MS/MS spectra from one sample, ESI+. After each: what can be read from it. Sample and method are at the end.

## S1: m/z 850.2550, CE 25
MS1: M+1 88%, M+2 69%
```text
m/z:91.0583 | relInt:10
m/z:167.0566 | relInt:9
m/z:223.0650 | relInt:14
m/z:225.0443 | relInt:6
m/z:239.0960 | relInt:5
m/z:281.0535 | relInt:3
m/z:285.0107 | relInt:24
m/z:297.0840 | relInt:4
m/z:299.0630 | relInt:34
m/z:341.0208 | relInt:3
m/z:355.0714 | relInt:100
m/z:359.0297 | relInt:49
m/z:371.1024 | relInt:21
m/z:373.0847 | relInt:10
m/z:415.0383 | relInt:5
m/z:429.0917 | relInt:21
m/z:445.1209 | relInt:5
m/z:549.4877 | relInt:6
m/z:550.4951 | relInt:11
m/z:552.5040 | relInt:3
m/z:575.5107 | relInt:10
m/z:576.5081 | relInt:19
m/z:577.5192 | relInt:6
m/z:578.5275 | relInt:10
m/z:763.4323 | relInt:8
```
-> Reads as siloxane background ion. Elutes at 489 s.

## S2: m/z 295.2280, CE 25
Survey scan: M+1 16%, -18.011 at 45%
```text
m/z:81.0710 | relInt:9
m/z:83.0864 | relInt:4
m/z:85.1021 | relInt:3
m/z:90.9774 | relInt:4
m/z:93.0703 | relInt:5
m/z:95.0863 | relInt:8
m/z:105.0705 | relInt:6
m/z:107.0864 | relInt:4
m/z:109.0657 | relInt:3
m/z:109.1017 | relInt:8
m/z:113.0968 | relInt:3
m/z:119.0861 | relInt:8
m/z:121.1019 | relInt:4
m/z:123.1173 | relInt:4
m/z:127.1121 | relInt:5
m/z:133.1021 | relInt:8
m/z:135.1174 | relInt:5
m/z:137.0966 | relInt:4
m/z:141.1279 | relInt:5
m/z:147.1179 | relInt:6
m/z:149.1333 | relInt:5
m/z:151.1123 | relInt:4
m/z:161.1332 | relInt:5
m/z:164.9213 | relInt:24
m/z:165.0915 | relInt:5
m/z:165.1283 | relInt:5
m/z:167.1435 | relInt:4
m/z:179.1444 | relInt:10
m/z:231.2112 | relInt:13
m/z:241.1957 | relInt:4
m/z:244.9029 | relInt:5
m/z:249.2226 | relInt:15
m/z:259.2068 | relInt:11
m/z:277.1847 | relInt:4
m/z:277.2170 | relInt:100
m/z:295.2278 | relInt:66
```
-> The ion is C18H31O3+. Elutes at 486 s.

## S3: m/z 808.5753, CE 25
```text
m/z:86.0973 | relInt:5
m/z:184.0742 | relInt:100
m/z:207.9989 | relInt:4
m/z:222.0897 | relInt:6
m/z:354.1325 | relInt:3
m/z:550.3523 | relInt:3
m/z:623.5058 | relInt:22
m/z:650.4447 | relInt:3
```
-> [M+H]+ of C42H82NO11P; a weak lead is CCCCCCCCCCCCCCCC(=O)OCC(COP(=O)([O-])OCC[N+](C)(C)C)OC(=O)CCCCCCCC1OOC(CCCCCCCC)O1 or something close to it. Likely class: Glycerophospholipids. The spectrum may be mixed. Elutes at 482 s.
Fragment ions: m/z 86.0973 C5H12N+; m/z 184.0742 C5H15NO4P+; m/z 623.5058 C34H72O7P+

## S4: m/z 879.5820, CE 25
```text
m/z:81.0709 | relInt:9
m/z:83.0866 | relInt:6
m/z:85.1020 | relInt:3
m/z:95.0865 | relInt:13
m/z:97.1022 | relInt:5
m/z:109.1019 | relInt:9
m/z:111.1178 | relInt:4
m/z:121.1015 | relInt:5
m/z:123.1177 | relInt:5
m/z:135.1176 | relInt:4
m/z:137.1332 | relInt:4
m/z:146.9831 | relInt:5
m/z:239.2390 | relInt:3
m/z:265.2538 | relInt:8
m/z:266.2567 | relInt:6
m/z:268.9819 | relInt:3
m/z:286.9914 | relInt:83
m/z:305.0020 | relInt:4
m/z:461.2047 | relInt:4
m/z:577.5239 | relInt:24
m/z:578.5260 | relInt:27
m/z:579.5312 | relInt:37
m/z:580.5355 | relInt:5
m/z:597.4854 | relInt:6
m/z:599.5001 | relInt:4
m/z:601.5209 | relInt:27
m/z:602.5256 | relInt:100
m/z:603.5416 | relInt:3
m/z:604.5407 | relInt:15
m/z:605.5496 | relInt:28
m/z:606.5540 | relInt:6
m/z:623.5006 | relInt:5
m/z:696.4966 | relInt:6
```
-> Tentatively the lipid PI 36:3 (C45H81O13P, [M+NH4]+). The selected precursor is its M+1 isotope peak. The spectrum may be mixed. Elutes at 488 s.

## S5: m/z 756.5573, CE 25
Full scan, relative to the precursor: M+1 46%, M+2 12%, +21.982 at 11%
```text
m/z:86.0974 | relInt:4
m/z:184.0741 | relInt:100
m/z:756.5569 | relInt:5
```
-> C42H79NO8P+; most likely C42H78NO8P as [M+H]+. No structure assigned. Elutes at 489 s.
Fragment ions: m/z 184.0741 C5H15NO4P+; m/z 756.5569 C42H79NO8P+ (precursor)

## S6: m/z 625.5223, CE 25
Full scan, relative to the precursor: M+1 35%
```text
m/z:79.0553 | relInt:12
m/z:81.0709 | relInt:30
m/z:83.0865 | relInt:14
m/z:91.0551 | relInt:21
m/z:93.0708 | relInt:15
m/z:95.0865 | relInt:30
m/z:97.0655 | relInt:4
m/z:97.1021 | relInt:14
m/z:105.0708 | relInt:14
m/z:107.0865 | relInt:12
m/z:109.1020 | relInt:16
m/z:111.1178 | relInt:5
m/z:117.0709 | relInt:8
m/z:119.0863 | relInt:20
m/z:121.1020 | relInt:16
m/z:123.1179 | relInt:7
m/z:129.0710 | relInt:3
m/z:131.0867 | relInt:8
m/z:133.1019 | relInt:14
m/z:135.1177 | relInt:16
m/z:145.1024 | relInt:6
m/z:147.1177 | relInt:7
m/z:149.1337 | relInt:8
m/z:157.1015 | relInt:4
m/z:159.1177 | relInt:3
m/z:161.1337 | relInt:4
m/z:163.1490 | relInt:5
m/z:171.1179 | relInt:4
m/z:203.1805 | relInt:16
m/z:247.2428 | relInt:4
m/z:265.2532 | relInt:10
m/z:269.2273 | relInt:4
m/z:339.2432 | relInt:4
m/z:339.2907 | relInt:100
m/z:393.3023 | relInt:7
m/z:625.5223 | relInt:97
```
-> The ion is C41H69O4+. Elutes at 483 s.
Fragment ions: m/z 79.0553 C6H7+; m/z 81.0709 C6H9+; m/z 83.0865 C6H11+; m/z 91.0551 C7H7+; m/z 93.0708 C7H9+; m/z 95.0865 C7H11+; m/z 97.0655 C6H9O+; m/z 97.1021 C7H13+; m/z 105.0708 C8H9+; m/z 107.0865 C8H11+; m/z 109.1020 C8H13+; m/z 111.1178 C8H15+; m/z 117.0709 C9H9+; m/z 119.0863 C9H11+; m/z 121.1020 C9H13+; m/z 123.1179 C9H15+; m/z 131.0867 C10H11+; m/z 133.1019 C10H13+; m/z 135.1177 C10H15+; m/z 145.1024 C11H13+; m/z 147.1177 C11H15+; m/z 149.1337 C11H17+; m/z 161.1337 C12H17+; m/z 163.1490 C12H19+; m/z 203.1805 C15H23+; m/z 393.3023 C24H41O4+; m/z 625.5223 C41H69O4+ (precursor)

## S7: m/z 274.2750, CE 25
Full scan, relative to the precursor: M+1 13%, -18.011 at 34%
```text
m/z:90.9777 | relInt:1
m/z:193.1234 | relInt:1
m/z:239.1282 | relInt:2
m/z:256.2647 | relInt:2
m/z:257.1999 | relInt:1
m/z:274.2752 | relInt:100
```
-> The ion is C16H36NO2+. Elutes at 485 s.

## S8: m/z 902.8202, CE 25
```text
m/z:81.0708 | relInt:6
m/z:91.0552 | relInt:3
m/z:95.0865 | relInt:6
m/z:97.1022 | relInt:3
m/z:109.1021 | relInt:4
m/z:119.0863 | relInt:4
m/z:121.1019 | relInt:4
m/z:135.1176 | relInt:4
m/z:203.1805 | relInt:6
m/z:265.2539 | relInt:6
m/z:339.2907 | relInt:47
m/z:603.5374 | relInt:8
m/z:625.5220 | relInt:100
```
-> Best ion formula, uncertain: C57H108NO6+. The spectrum may be mixed. Elutes at 481 s.

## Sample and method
Organism: Mus musculus
Mass spectrometer: Thermo Q Exactive Plus Orbitrap
Genotype: LBP overexpression knock-in (LBP KI/KI)
Treatment: normal diet
Time: 16 weeks
Method: positive mode, reversed phase C18
Material: liver
Sample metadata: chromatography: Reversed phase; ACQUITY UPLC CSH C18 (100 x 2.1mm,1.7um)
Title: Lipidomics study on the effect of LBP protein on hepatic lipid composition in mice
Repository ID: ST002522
